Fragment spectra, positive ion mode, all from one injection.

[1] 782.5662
146.981 (100, C2H5NaO4P+), 184.073 (56), 599.499 (44), 723.492 (35, C39H73NaO8P+), 782.565 (35, C42H82NNaO8P+ precursor), 577.518 (31, C37H69O4+), 600.503 (21), 724.495 (17), 164.992 (15, C2H7NaO5P+), 578.521 (11)
-> Probably PC 34:1, C42H82NO8P, as [M+Na]+. Retention time: 311 s.

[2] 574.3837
515.309 (100, C25H49NaO7P+), 104.106 (38, C5H14NO+), 516.315 (33), 146.984 (28, C4H4O4P+), 369.330 (27), 574.388 (17, C28H58NNaO7P+ precursor), 145.103 (13), 265.152 (12), 311.177 (12), 471.287 (11)
-> Ion C28H58NNaO7P+, likely [M+Na]+ of C28H58NO7P; structure open. Likely class: Glycerophospholipids. Retention time: 308 s.

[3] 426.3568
149.095 (100, C10H13O+), 426.356 (53, C25H48NO4+ precursor), 85.027 (24), 144.102 (23, C7H14NO2+), 309.278 (21, C20H37O2+), 367.280 (14, C22H39O4+), 189.121 (13), 109.099 (12), 148.117 (10), 149.134 (9)
-> Best ion formula, uncertain: C25H48NO4+. Retention time: 250 s.

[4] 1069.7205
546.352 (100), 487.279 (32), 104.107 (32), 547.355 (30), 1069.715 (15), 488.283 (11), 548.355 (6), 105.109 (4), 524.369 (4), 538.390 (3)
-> Composition C52H108N2NaO14P2+; not identified further. Some main peaks are unassigned, so the spectrum may be mixed. Retention time: 257 s.

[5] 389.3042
165.090 (100, C10H13O2+), 166.096 (12), 137.095 (12, C9H13O+), 251.050 (8), 50.975 (4), 296.325 (4), 109.103 (4), 215.030 (4), 107.088 (3), 93.071 (3)
-> Ion C25H41O3+, likely [M+H]+ of C25H40O3; structure open. Likely class: Benzopyrans. A better scan would help confirm this. Retention time: 342 s.
Possible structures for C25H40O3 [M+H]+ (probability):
- CC(=O)C(C)CCCC(C)CCCC1(C)CCc2c(C)c(O)c(C)c(C)c2O1 36%
- CCCCCCCCCCC1(C)CCc2c(C)c(OC(C)=O)c(C)c(C)c2O1 4%
- none of these 60%

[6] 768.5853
184.073 (100, C5H15NO4P+), 185.078 (15), 146.981 (14), 124.997 (7), 585.479 (5), 760.592 (5), 765.545 (5), 46.951 (4), 600.498 (4), 766.547 (3)
-> Probably PC O-36:4, C44H82NO7P, as [M+H]+. Retention time: 317 s.

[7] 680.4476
184.073 (100, C5H15NO4P+), 677.486 (14), 185.074 (10), 677.451 (7), 185.049 (5), 678.464 (5), 143.014 (5), 331.199 (4), 126.053 (4), 282.272 (4)
-> Ion C34H67NO10P+, likely [M+H]+ of C34H66NO10P; structure open. Likely class: Glycerophospholipids. Retention time: 313 s.

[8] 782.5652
146.981 (100, C2H5NaO4P+), 782.566 (49, C42H82NNaO8P+ precursor), 184.073 (48), 599.499 (45), 723.490 (36, C39H73NaO8P+), 577.517 (35), 600.501 (17), 724.497 (16), 578.520 (11), 601.509 (9)
-> Probably PC 34:1, C42H82NO8P, as [M+Na]+. Retention time: 341 s.

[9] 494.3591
184.073 (100, C5H15NO4P+), 104.107 (20, C5H14NO+), 322.346 (20, C22H44N+), 340.359 (17), 323.344 (17), 155.007 (15), 124.999 (12, C2H6O4P+), 221.100 (10), 419.247 (10), 313.275 (9)
-> Best ion formula, uncertain: C25H53NO6P+. Retention time: 327 s.

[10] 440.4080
340.321 (100, C21H42NO2+), 283.263 (76, C18H35O2+), 440.404 (41, C27H54NO3+ precursor), 341.327 (36), 300.289 (23, C18H38NO2+), 102.091 (21, C5H12NO+), 106.066 (13), 149.100 (12), 158.092 (12), 342.321 (11)
-> Best ion formula, uncertain: C27H54NO3+. Retention time: 273 s.

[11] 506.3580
184.073 (100, C5H15NO4P+), 104.106 (38, C5H14NO+), 124.999 (13, C2H6O4P+), 506.361 (6, C26H53NO6P+ precursor), 240.099 (6, C8H19NO5P+), 181.026 (6, C5H10O5P+), 86.096 (5, C5H12N+), 258.109 (4, C8H21NO6P+), 327.288 (4), 492.344 (3)
-> A weak lead: LPC O-18:2, C26H52NO6P, [M+H]+. Retention time: 240 s.

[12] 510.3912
184.073 (100, C5H15NO4P+), 104.105 (50), 124.999 (31, C2H6O4P+), 181.025 (19, C5H10O5P+), 510.388 (15, C26H57NO6P+ precursor), 185.075 (13), 98.984 (9, H4O4P+), 508.371 (9), 86.096 (8, C5H12N+), 166.062 (7, C5H13NO3P+)
-> Probably LPC O-18:0, C26H56NO6P, as [M+H]+. Retention time: 278 s.

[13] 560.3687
501.296 (100, C24H47NaO7P+), 502.300 (47), 104.106 (39, C5H14NO+), 146.981 (29, C2H5NaO4P+), 355.319 (19, C22H43O3+), 560.369 (14, C27H56NNaO7P+ precursor), 109.098 (9), 184.075 (8, C12H10NO+), 367.317 (8), 356.328 (7)
-> A weak lead: LPC 19:0, C27H56NO7P, [M+Na]+. Retention time: 279 s.

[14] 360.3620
119.085 (100, C9H11+), 268.300 (45, C18H38N+), 117.067 (22), 240.270 (21), 120.089 (18), 91.053 (15, C7H7+), 269.306 (12), 104.062 (10, C8H8+•), 92.061 (10), 109.063 (9)
-> [M]+ of C25H46N; probably Cetalkonium, CCCCCCCCCCCCCCCC[N+](C)(C)Cc1ccccc1 or a near isomer. Likely class: Benzene and substituted derivatives. A better scan would help confirm this. Retention time: 287 s.
Possible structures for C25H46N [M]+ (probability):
- Cetalkonium, CCCCCCCCCCCCCCCC[N+](C)(C)Cc1ccccc1 39%
- none of these 61%

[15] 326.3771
326.378 (100, C22H48N+ precursor), 186.221 (43, C12H28N+), 184.205 (7, C12H26N+), 187.224 (5), 119.086 (1)
-> Tentatively Didecyl-dimethylammonium, CCCCCCCCCC[N+](C)(C)CCCCCCCCCC or a related isomer (C22H48N, [M]+). Likely class: Organonitrogen compounds. A better scan would help confirm this. Retention time: 275 s.
Possible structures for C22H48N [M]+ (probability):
- Didecyl-dimethylammonium, CCCCCCCCCC[N+](C)(C)CCCCCCCCCC 54%
- none of these 46%

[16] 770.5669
184.073 (100, C5H15NO4P+), 146.981 (30), 185.076 (10), 585.486 (10, C38H65O4+), 768.558 (7), 709.484 (6), 711.494 (6, C40H72O8P+), 563.503 (4, C36H67O4+), 124.998 (4), 587.506 (3)
-> Ion C43H81NO8P+, likely [M+H]+ of C43H80NO8P; structure open. Likely class: Glycerophospholipids. Retention time: 370 s.

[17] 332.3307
240.268 (100, C16H34N+), 91.054 (63, C7H7+), 332.331 (53, C23H42N+ precursor), 241.270 (20), 92.056 (7), 119.085 (5, C9H11+), 104.106 (4), 282.320 (3), 149.058 (3), 88.025 (3)
-> Composition C23H42N+; not identified further. Likely class: Benzene and substituted derivatives. A better scan would help confirm this. Retention time: 253 s.

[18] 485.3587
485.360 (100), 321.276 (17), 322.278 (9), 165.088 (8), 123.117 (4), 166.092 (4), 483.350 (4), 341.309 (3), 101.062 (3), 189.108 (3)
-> Best ion formula, uncertain: C29H50NaO4+. Another ion of the same compound would help confirm this. Retention time: 330 s.

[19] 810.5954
184.073 (100, C5H15NO4P+), 146.981 (34), 810.604 (17, C46H85NO8P+ precursor), 605.546 (10, C39H73O4+), 751.523 (10, C43H76O8P+), 627.530 (8, C41H71O4+), 625.518 (6), 628.538 (5, C37H75NO4P+), 185.075 (5), 606.550 (4)
-> A weak lead: PC 38:4, C46H84NO8P, [M+H]+. Retention time: 305 s.

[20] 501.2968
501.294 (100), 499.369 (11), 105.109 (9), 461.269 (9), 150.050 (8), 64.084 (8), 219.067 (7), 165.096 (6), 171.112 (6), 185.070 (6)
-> Best ion formula, uncertain: C31H42NaO4+. Another ion of the same compound would help confirm this. Retention time: 329 s.

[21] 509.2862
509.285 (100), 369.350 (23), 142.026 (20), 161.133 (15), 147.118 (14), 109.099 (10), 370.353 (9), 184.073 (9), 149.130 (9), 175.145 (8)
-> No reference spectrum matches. No confident formula. Retention time: 323 s.

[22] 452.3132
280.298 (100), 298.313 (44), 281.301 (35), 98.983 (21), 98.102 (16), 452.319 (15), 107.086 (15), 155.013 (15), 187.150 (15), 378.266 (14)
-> Best ion formula, uncertain: C22H47NO6P+. Retention time: 238 s.

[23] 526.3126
184.073 (100, C5H15NO4P+), 341.304 (70, C21H41O3+), 155.010 (15, C3H8O5P+), 342.307 (15), 354.299 (10, C21H40NO3+), 185.075 (10), 173.020 (7, C3H10O6P+), 98.983 (7, H4O4P+), 125.001 (6), 104.106 (6, C5H14NO+)
-> A weak lead: LPS 18:0, C24H48NO9P, [M+H]+. Retention time: 245 s.

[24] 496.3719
184.072 (100, C5H15NO4P+), 322.345 (19, C22H44N+), 323.346 (16), 104.105 (15), 125.000 (14, C2H6O4P+), 185.080 (11), 340.359 (10), 313.267 (8), 98.980 (7), 420.320 (5, C22H47NO4P+)
-> Best ion formula, uncertain: C25H55NO6P+. A better scan would help confirm this. Retention time: 312 s.

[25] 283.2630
93.069 (100, C7H9+), 121.100 (98, C9H13+), 95.085 (95, C7H11+), 107.084 (90, C8H11+), 109.102 (57, C8H13+), 135.117 (57, C10H15+), 111.079 (55, C7H11O+), 149.133 (54, C11H17+), 91.053 (51, C7H7+), 97.064 (40, C6H9O+)
-> Ion C18H35O2+, likely [M+H]+ of C18H34O2; structure open. Likely class: Fatty Acyls. Retention time: 266 s.

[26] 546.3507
146.982 (100, C2H5NaO4P+), 487.278 (98, C23H45NaO7P+), 341.303 (78, C21H41O3+), 184.072 (41), 104.107 (29, C5H14NO+), 546.350 (25, C26H54NNaO7P+ precursor), 488.280 (19), 342.309 (17), 164.994 (6), 86.096 (6, C5H12N+)
-> A weak lead: LPC 18:0, C26H54NO7P, [M+Na]+. Retention time: 250 s.

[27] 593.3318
301.153 (100, C17H21N2O3+), 180.101 (53, C10H14NO2+), 302.160 (21, C14H24NO6+), 184.072 (13, C9H12O4+•), 467.229 (9), 181.102 (7), 305.184 (7, C17H25N2O3+), 149.093 (6), 124.998 (6, C4HN2O3+), 343.165 (6, C19H23N2O4+)
-> Ion C33H45N4O6+, likely [M+H]+ of C33H44N4O6; structure open. Likely class: Tetrapyrroles and derivatives. Retention time: 238 s.
Possible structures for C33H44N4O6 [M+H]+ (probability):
- Urobilinogen, CCC1=C(C)C(Cc2[nH]c(Cc3[nH]c(CC4NC(=O)C(C)=C4CC)c(C)c3CCC(=O)O)c(CCC(=O)O)c2C)NC1=O 47%
- C=CC1=C(C)C(Cc2[nH]c(Cc3[nH]c(CC4NC(=O)C(C)C4CC)c(C)c3CCC(=O)O)c(CCC(=O)O)c2C)NC1=O 4%
- CCC1=C(C)C(Cc2[nH]c(Cc3[nH]c(C=C4NC(=O)C(C)C4CC)c(C)c3CCC(O)O)c(CCC(=O)O)c2C)=NC1=O 4%
- CCC1=C(C)C(Cc2[nH]c(Cc3[nH]c(CC4NC(=O)C(C)C4CC)c(C)c3CCC(=O)O)c(CCC(=O)O)c2C)=NC1=O 4%
- CCC1=C(C)C(Cc2[nH]c(Cc3[nH]c(C=C4NC(O)C(C)C4CC)c(C)c3CCC(=O)O)c(CCC(=O)O)c2C)=NC1=O 4%
- none of these 37%

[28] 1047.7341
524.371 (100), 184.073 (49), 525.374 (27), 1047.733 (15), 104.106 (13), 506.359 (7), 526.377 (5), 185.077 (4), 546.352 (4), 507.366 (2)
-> Composition C52H109N2O14P2+; not identified further. Some main peaks are unassigned, so the spectrum may be mixed. Retention time: 255 s.

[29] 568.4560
368.351 (100, C23H46NO2+), 369.355 (37), 311.294 (34, C20H39O2+), 123.118 (27), 184.072 (26, C9H12O4+•), 102.092 (24), 568.454 (21, C33H62NO6+ precursor), 312.299 (11), 565.260 (11), 95.085 (9, C7H11+)
-> Best ion formula, uncertain: C33H62NO6+. Retention time: 327 s.

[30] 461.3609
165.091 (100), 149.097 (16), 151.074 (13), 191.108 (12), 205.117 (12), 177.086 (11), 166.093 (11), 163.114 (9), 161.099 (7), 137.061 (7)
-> Composition C29H49O4+; not identified further. Retention time: 277 s.

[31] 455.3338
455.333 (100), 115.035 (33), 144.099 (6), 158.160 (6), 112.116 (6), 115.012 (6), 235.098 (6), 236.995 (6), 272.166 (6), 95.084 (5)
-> Best ion formula, uncertain: C24H48NaO6+. Retention time: 270 s.

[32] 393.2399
155.010 (100, C3H8O5P+), 98.984 (73, H4O4P+), 109.099 (26), 95.086 (21, C7H11+), 126.021 (21), 156.015 (12), 85.102 (11, C6H13+), 100.990 (10), 123.115 (10), 118.084 (9)
-> Ion C19H38O6P+, likely [M+H]+ of C19H37O6P; structure open. Retention time: 271 s.
Possible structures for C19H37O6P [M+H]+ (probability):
- CPA(16:0/0:0), CCCCCCCCCCCCCCCC(=O)OCC1COP(=O)(O)O1 30%
- none of these 70%

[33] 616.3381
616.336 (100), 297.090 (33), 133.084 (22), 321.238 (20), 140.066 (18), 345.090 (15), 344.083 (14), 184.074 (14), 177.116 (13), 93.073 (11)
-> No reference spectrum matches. No confident formula. Retention time: 286 s.

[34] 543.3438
487.278 (100, C23H45NaO7P+), 104.106 (31), 341.305 (20, C21H41O3+), 146.981 (18, C2H5NaO4P+), 488.282 (13), 443.250 (4), 342.310 (3), 86.096 (3), 164.991 (3), 506.358 (2)
-> Best ion formula, uncertain: C27H53NaO7P+. Another ion of the same compound would help confirm this. Retention time: 263 s.

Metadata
Species: Mus musculus
MS platform: impact
Material: feces
Genotype: ApoE knockout
Dataset: ApoE-Knockout Mice Hypoxia Antibiotics
